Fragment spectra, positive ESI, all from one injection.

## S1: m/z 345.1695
107.086 [141] "C8H11+"
109.065 [131] "C7H9O+"
119.085 [142] "C9H11+"
157.101 [133] "C12H13+ loss of C8H12O5"
171.117 [181] "C13H15+ loss of C7H10O5"
183.117 [127] "C14H15+ loss of C6H10O5"
197.132 [137] "C15H17+ loss of C5H8O5"
211.111 [147] "C15H15O+ loss of C5H10O4"
211.148 [137] "C16H19+ loss of C4H6O5"
213.127 [139] "C15H17O+ loss of C5H8O4"
225.129 [143] "C16H17O+ loss of C4H8O4"
239.145 [188]
267.138 [129] "C18H19O2+ loss of C2H6O3"
271.169 [125] "C18H23O2+ loss of C2H2O3"
281.154 [226] "C19H21O2+ loss of CH2O2 + H2O"
281.190 [549]
285.149 [160] "C18H21O3+ loss of C2H4O2"
299.164 [354] "C19H23O3+ loss of CH2O2"
327.124 [126]
327.159 [360] "C20H23O4+ loss of H2O"
327.196 [154]
345.170 [999] "C20H25O5+ precursor"
Annotation: Composition C20H25O5+; not identified further. Retention time: 406 s.

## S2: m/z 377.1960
171.117 [284] "C13H15+"
197.133 [253] "C15H17+ loss of C6H12O6"
213.127 [250] "C15H17O+ loss of C6H12O5"
215.107 [261] "C14H15O2+ loss of C7H14O4"
243.101 [268] "C15H15O3+ loss of C6H14O3"
243.138 [253] "C16H19O2+ loss of C5H10O4"
257.117 [391] "C16H17O3+ loss of C5H12O3"
267.138 [238] "C18H19O2+ loss of C3H10O4"
271.134 [284] "C17H19O3+ loss of C4H10O3"
285.149 [280] "C18H21O3+ loss of C3H8O3"
299.128 [273] "C18H19O4+ loss of C3H10O2"
299.165 [283] "C19H23O3+ loss of C2H6O3"
303.122 [272] "C17H19O5+ loss of C4H10O"
313.143 [493] "C19H21O4+ loss of C2H8O2"
313.180 [434] "C20H25O3+ loss of CH2O2 + H2O"
331.154 [414] "C19H23O5+ loss of C2H6O"
331.191 [255] "C20H27O4+ loss of CH2O2"
341.138 [265]
341.175 [295] "C21H25O4+ loss of 2 H2O"
359.149 [999]
359.187 [452]
377.197 [531] "C21H29O6+ precursor"
Annotation: Likely formula C21H28O6 ([M+H]+, ion C21H29O6+). Retention time: 413 s.

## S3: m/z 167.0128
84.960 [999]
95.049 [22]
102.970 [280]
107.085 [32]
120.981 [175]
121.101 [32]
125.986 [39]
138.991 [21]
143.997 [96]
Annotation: Likely inorganic or metal-containing ion. Retention time: 437 s.

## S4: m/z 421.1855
93.070 [223] "C7H9+"
107.086 [236] "C8H11+"
109.065 [220] "C7H9O+"
119.086 [272] "C9H11+"
121.102 [241] "C9H13+"
133.101 [261] "C10H13+"
145.101 [252] "C11H13+"
157.101 [261] "C12H13+"
171.117 [225] "C13H15+"
173.096 [237] "C12H13O+"
209.133 [215] "C16H17+"
269.154 [220] "C18H21O2+ loss of C4H8O6"
297.148 [247] "C19H21O3+ loss of C3H8O5"
325.144 [222] "C20H21O4+ loss of C2H8O4"
339.159 [308] "C21H23O4+ loss of CH6O4"
339.197 [213]
357.169 [356] "C21H25O5+ loss of CH2O2 + H2O"
375.181 [265] "C21H27O6+ loss of CH2O2"
385.160 [252]
385.208 [220]
403.171 [464]
421.186 [999] "C22H29O8+ precursor"
Annotation: Likely formula C22H28O8 ([M+H]+, ion C22H29O8+). Retention time: 410 s.
Candidates for C22H28O8 [M+H]+, with the chance of each: CC1CC12C(=O)C1=C(C(=O)C2O)C2(C)CCCC(C)(CC(=O)O)C2C(O)C1OC=O (10%) | not listed (90%)

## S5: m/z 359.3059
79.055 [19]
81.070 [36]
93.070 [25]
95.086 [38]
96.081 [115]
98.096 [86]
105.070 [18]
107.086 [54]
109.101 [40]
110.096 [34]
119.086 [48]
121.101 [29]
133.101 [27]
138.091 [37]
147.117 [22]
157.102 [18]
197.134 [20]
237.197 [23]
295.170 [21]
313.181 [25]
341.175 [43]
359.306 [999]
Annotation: Formula candidates: C23H39N2O+ 0.67. The first would be C23H38N2O as [M+H]+. Assuming C23H39N2O+: fragments: 237.197 C14H25N2O+, 157.102 C12H13+, 147.117 C11H15+, 138.091 C8H12NO+, 133.101 C10H13+, 121.101 C9H13+, 119.086 C9H11+, 110.096 C7H12N+, 109.101 C8H13+, 107.086 C8H11+, 105.070 C8H9+, 98.096 C6H12N+, 96.081 C6H10N+, 95.086 C7H11+, 93.070 C7H9+, 81.070 C6H9+, 79.055 C6H7+. Retention time: 440 s.

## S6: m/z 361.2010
93.070 [363] "C7H9+"
107.086 [383] "C8H11+"
119.086 [382] "C9H11+"
121.102 [369] "C9H13+"
145.102 [421] "C11H13+"
157.101 [390] "C12H13+"
164.092 [720]
166.123 [366]
255.138 [418] "C17H19O2+ loss of C4H10O3"
269.154 [564] "C18H21O2+ loss of C3H8O3"
283.133 [416] "C18H19O3+ loss of C3H10O2"
297.149 [460] "C19H21O3+ loss of C2H8O2"
297.185 [482] "C20H25O2+ loss of CH2O2 + H2O"
301.145 [414]
301.180 [392] "C19H25O3+ loss of C2H4O2"
315.159 [761] "C19H23O4+ loss of C2H6O"
315.196 [547] "C20H27O3+ loss of CH2O2"
325.149 [364]
325.177 [385]
343.154 [842]
343.191 [702] "C21H27O4+ loss of H2O"
361.202 [999] "C21H29O5+ precursor"
Annotation: Composition C21H29O5+; not identified further. Retention time: 457 s.
Candidates for C21H28O5 [M+H]+, with the chance of each: Aldosterone, CC12CCC(=O)C=C1CCC1C2C(O)CC2(C=O)C(C(=O)CO)CCC12 (12%) | not listed (88%)

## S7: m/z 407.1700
107.086 [257] "C8H11+"
123.081 [264] "C8H11O+"
145.101 [292] "C11H13+"
157.101 [261] "C12H13+"
159.117 [232] "C12H15+"
173.096 [250] "C12H13O+"
187.112 [264] "C13H15O+"
199.112 [236] "C14H15O+"
241.123 [293] "C16H17O2+ loss of C5H10O6"
255.138 [252] "C17H19O2+ loss of C4H8O6"
269.153 [241] "C18H21O2+ loss of C3H6O6"
283.136 [249]
297.149 [241] "C19H21O3+ loss of C2H6O5"
301.143 [234] "C18H21O4+ loss of C3H6O4"
325.180 [304]
329.169 [231]
343.153 [310] "C20H23O5+ loss of CH2O2 + H2O"
343.191 [372]
371.187 [290]
389.153 [489]
389.204 [355]
407.168 [999] "C21H27O8+ precursor"
Annotation: Likely formula C21H26O8 ([M+H]+, ion C21H27O8+). Retention time: 414 s.

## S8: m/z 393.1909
95.085 [342] "C7H11+"
107.086 [398] "C8H11+"
119.085 [399] "C9H11+"
121.101 [353] "C9H13+"
157.102 [416] "C12H13+"
159.116 [327] "C12H15+"
161.097 [323] "C11H13O+"
171.117 [366] "C13H15+"
173.096 [322] "C12H13O+"
255.139 [334]
269.154 [419] "C18H21O2+ loss of C3H8O5"
273.150 [383] "C17H21O3+ loss of C4H8O4"
283.170 [321] "C19H23O2+ loss of C2H6O5"
297.149 [388] "C19H21O3+ loss of C2H8O4"
311.165 [449]
315.161 [424]
329.176 [494] "C20H25O4+ loss of CH2O2 + H2O"
347.186 [347] "C20H27O5+ loss of CH2O2"
357.168 [443]
357.206 [361]
375.181 [674] "C21H27O6+ loss of H2O"
393.189 [999] "C21H29O7+ precursor"
Annotation: Likely formula C21H28O7 ([M+H]+, ion C21H29O7+). Class: Prenol lipids. Retention time: 458 s.

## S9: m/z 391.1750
107.086 [37]
119.085 [36]
121.102 [32]
133.101 [43] "C10H13+"
149.023 [999] "C8H5O3+"
157.101 [35]
159.117 [37]
161.096 [35]
167.034 [97] "C8H7O4+"
183.116 [32]
229.123 [35]
253.157 [33]
267.138 [31]
299.201 [32]
327.159 [42] "C20H23O4+ loss of CH2O2 + H2O"
327.196 [48]
345.169 [44] "C20H25O5+ loss of CH2O2"
345.203 [38]
355.191 [58]
373.159 [41]
373.202 [71]
391.173 [175] "C21H27O7+ precursor"
Annotation: Likely formula C21H26O7 ([M+H]+, ion C21H27O7+). Retention time: 461 s.

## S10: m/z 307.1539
107.086 [277] "C8H11+"
109.065 [291] "C7H9O+ loss of C10H14O4"
111.044 [394] "C6H7O2+ loss of C11H16O3"
119.086 [339] "C9H11+ loss of C8H12O5"
133.101 [338] "C10H13+ loss of C7H10O5"
145.101 [338] "C11H13+ loss of C6H10O5"
151.076 [287] "C9H11O2+ loss of C8H12O3"
157.101 [279] "C12H13+ loss of C5H10O5"
159.117 [443] "C12H15+ loss of C5H8O5"
173.096 [380] "C12H13O+ loss of C5H10O4"
173.133 [323] "C13H17+ loss of C4H6O5"
187.112 [426] "C13H15O+ loss of C4H8O4"
201.127 [375] "C14H17O+ loss of C3H6O4"
205.122 [427] "C13H17O2+ loss of C4H6O3"
229.122 [396] "C15H17O2+ loss of C2H6O3"
243.138 [457] "C16H19O2+ loss of CH2O2 + H2O"
247.133 [366] "C15H19O3+ loss of C2H4O2"
261.149 [663] "C16H21O3+ loss of CH2O2"
271.169 [362]
289.144 [620] "C17H21O4+ loss of H2O"
289.180 [702]
307.154 [999] "C17H23O5+ precursor"
Annotation: Likely formula C17H22O5 ([M+H]+, ion C17H23O5+). Retention time: 417 s.

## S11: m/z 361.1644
107.086 [163] "C8H11+"
119.086 [160] "C9H11+"
145.101 [154] "C11H13+"
171.117 [172] "C13H15+ loss of C7H10O6"
197.133 [187] "C15H17+ loss of C5H8O6"
199.111 [163] "C14H15O+ loss of C6H10O5"
227.143 [158] "C16H19O+ loss of C4H6O5"
241.122 [152] "C16H17O2+ loss of C4H8O4"
255.138 [208] "C17H19O2+ loss of C3H6O4"
269.154 [285] "C18H21O2+ loss of C2H4O4"
283.133 [223] "C18H19O3+ loss of C2H6O3"
283.169 [179] "C19H23O2+ loss of CH2O4"
297.148 [256] "C19H21O3+ loss of CH2O2 + H2O"
297.185 [235]
301.144 [173] "C18H21O4+ loss of C2H4O2"
315.159 [343] "C19H23O4+ loss of CH2O2"
315.196 [194]
325.143 [244] "C20H21O4+ loss of 2 H2O"
325.180 [195]
343.154 [437] "C20H23O5+ loss of H2O"
343.191 [386]
361.163 [999] "C20H25O6+ precursor"
Annotation: Likely formula C20H24O6 ([M+H]+, ion C20H25O6+). Retention time: 452 s.

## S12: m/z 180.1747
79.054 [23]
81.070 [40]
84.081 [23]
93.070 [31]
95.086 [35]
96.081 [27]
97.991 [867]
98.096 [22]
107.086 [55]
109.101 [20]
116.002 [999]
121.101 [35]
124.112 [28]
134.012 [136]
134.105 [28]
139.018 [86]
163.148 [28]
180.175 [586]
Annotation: Composition C12H22N+; not identified further. This scan alone may not settle the call. Much of the strong signal is not assigned to this ion. Retention time: 445 s.

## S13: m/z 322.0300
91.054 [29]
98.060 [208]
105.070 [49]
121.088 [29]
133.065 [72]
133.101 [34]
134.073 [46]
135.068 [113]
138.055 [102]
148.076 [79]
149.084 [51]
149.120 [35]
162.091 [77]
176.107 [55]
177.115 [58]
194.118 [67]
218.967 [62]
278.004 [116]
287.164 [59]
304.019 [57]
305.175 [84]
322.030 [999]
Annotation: Mass differences fit H2O to 304.019. Fragments with one fitting formula: 105.070 C8H9+, 98.060 C5H8NO+, 91.054 C7H7+. Formula candidates: C15H13ClNO3S+ 0.12. Retention time: 458 s.

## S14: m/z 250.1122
134.046 [43] "C5H4N5+ loss of C6H12S"
165.023 [23]
182.050 [999] "C6H8N5S+ loss of C5H8"
194.050 [161] "C7H8N5S+ loss of C4H8"
250.112 [535] "C11H16N5S+ precursor"
Annotation: [M+H]+ of C11H15N5S; best candidate, uncertain: N-(3-methylbut-2-enyl)-2-methylsulfanyl-7H-purin-6-amine, CSc1nc(NCC=C(C)C)c2[nH]cnc2n1. Retention time: 430 s.
Candidates for C11H15N5S [M+H]+, with the chance of each: N-(3-methylbut-2-enyl)-2-methylsulfanyl-7H-purin-6-amine, CSc1nc(NCC=C(C)C)c2[nH]cnc2n1 (61%) | not listed (39%)

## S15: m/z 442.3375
99.081 [41] "C6H11O+"
101.096 [33]
107.086 [27]
115.076 [78] "C6H11O2+"
117.091 [999] "C6H13O2+"
119.086 [26]
149.096 [27]
175.133 [353] "C9H19O3+"
233.175 [105] "C12H25O4+"
251.186 [42] "C12H27O5+ loss of C9H21NO3"
315.159 [29]
347.149 [43]
361.165 [32]
361.204 [40]
375.144 [28]
379.176 [31]
389.157 [28]
389.199 [53]
407.163 [55]
407.209 [40]
425.181 [32]
425.310 [101] "C21H45O8+ loss of NH3"
Annotation: [M+NH4]+ of C21H44O8, probably PPG (7), CC(O)COC(C)COC(C)COC(C)COC(C)COC(C)COC(C)CO. Class: Organooxygen compounds. Retention time: 423 s.
Candidates for C21H44O8 [M+NH4]+, with the chance of each: PPG (7), CC(O)COC(C)COC(C)COC(C)COC(C)COC(C)COC(C)CO (72%) | CC(O)COCC(C)OCC(C)OCC(C)OCC(C)OCC(C)OCC(C)O (4%) | not listed (24%)

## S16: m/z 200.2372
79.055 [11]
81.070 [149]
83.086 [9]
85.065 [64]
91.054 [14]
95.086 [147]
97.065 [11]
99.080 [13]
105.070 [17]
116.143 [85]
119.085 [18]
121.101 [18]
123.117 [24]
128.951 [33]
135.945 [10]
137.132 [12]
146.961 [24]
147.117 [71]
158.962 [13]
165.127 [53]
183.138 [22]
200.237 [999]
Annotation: Best ion formula, uncertain: C13H30N+. Retention time: 460 s.

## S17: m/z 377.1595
107.085 [160] "C8H11+"
145.101 [173] "C11H13+"
157.101 [193] "C12H13+"
171.117 [213] "C13H15+"
211.113 [192] "C15H15O+ loss of C5H10O6"
225.128 [173] "C16H17O+ loss of C4H8O6"
229.123 [163] "C15H17O2+ loss of C5H8O5"
243.137 [162] "C16H19O2+ loss of C4H6O5"
253.123 [160] "C17H17O2+ loss of C3H8O5"
257.154 [182] "C17H21O2+ loss of C3H4O5"
271.133 [174] "C17H19O3+ loss of C3H6O4"
285.149 [241] "C18H21O3+ loss of C2H4O4"
295.169 [180]
299.133 [160]
313.143 [238] "C19H21O4+ loss of CH2O2 + H2O"
313.180 [322]
331.154 [252] "C19H23O5+ loss of CH2O2"
331.191 [197]
341.175 [260]
359.149 [377] "C20H23O6+ loss of H2O"
359.187 [441]
377.158 [999] "C20H25O7+ precursor"
Annotation: Composition C20H25O7+; not identified further. Retention time: 411 s.

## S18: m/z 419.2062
95.085 [405] "C7H11+"
107.086 [441] "C8H11+"
109.065 [581] "C7H9O+"
119.086 [453] "C9H11+"
121.101 [425] "C9H13+"
123.081 [501] "C8H11O+"
145.101 [592] "C11H13+"
157.102 [473] "C12H13+"
161.097 [421] "C11H13O+"
171.117 [502] "C13H15+"
173.097 [457] "C12H13O+"
211.112 [432] "C15H15O+"
267.137 [414]
309.185 [455] "C21H25O2+ loss of C2H6O5"
327.159 [447] "C20H23O4+ loss of C3H8O3"
337.180 [500] "C22H25O3+ loss of CH6O4"
341.175 [487] "C21H25O4+ loss of C2H6O3"
355.190 [571] "C22H27O4+ loss of CH2O2 + H2O"
373.205 [459]
383.186 [483] "C23H27O5+ loss of 2 H2O"
401.156 [415]
401.198 [999]
Annotation: Composition C23H31O7+; not identified further. Retention time: 433 s.

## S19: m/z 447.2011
93.070 [193] "C7H9+"
95.049 [228] "C6H7O+"
95.086 [303] "C7H11+"
105.070 [208] "C8H9+"
107.086 [312] "C8H11+"
109.065 [283] "C7H9O+"
109.101 [201] "C8H13+"
119.086 [219] "C9H11+"
121.101 [270] "C9H13+"
123.080 [201] "C8H11O+"
131.086 [200] "C10H11+"
133.101 [228] "C10H13+"
145.101 [298] "C11H13+"
149.096 [197] "C10H13O+"
157.101 [252] "C12H13+"
161.096 [195] "C11H13O+"
171.117 [281] "C13H15+"
229.123 [201] "C15H17O2+"
411.178 [201]
429.182 [268]
429.232 [215]
447.202 [999] "C24H31O8+ precursor"
Annotation: Likely formula C24H30O8 ([M+H]+, ion C24H31O8+). Retention time: 452 s.

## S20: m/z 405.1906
81.070 [159] "C6H9+"
95.085 [178] "C7H11+"
107.086 [190] "C8H11+"
109.065 [177] "C7H9O+"
119.086 [204] "C9H11+"
121.101 [161] "C9H13+"
133.101 [217] "C10H13+"
145.102 [205] "C11H13+"
157.101 [166] "C12H13+"
171.117 [179] "C13H15+"
243.139 [173] "C16H19O2+ loss of C6H10O5"
281.154 [184] "C19H21O2+ loss of C3H8O5"
295.169 [172] "C20H23O2+ loss of C2H6O5"
299.164 [168] "C19H23O3+ loss of C3H6O4"
327.159 [178] "C20H23O4+ loss of C2H6O3"
341.175 [307] "C21H25O4+ loss of CH2O2 + H2O"
359.187 [195]
369.167 [199]
369.207 [169]
387.178 [367]
387.225 [211]
405.190 [999] "C22H29O7+ precursor"
Annotation: Likely formula C22H28O7 ([M+H]+, ion C22H29O7+). Retention time: 449 s.

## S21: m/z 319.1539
107.085 [225] "C8H11+"
121.101 [213] "C9H13+ loss of C9H10O5"
145.101 [253] "C11H13+ loss of C7H10O5"
157.101 [299] "C12H13+ loss of C6H10O5"
159.117 [267] "C12H15+ loss of C6H8O5"
171.117 [322] "C13H15+ loss of C5H8O5"
175.112 [211] "C12H15O+ loss of C6H8O4"
185.133 [337] "C14H17+ loss of C4H6O5"
199.148 [216] "C15H19+ loss of C3H4O5"
213.128 [263] "C15H17O+ loss of C3H6O4"
227.143 [235] "C16H19O+ loss of C2H4O4"
241.122 [209] "C16H17O2+ loss of C2H6O3"
255.138 [353] "C17H19O2+ loss of CH2O2 + H2O"
255.174 [226]
259.133 [230] "C16H19O3+ loss of C2H4O2"
259.169 [234]
273.149 [432] "C17H21O3+ loss of CH2O2"
273.185 [333]
283.169 [360]
301.144 [477] "C18H21O4+ loss of H2O"
301.180 [709]
319.154 [999] "C18H23O5+ precursor"
Annotation: Composition C18H23O5+; not identified further. Retention time: 453 s.

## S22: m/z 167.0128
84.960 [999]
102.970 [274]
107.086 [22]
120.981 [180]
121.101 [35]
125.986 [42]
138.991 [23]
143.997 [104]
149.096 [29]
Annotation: Likely inorganic or metal-containing ion. Retention time: 463 s.

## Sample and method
Instrument: Q Exactive
Preparation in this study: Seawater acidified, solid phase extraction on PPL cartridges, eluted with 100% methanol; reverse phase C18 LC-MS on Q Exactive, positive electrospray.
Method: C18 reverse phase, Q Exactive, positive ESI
Run type: pooled QC
Title: Lab ETNP 2017 and 2018
Repository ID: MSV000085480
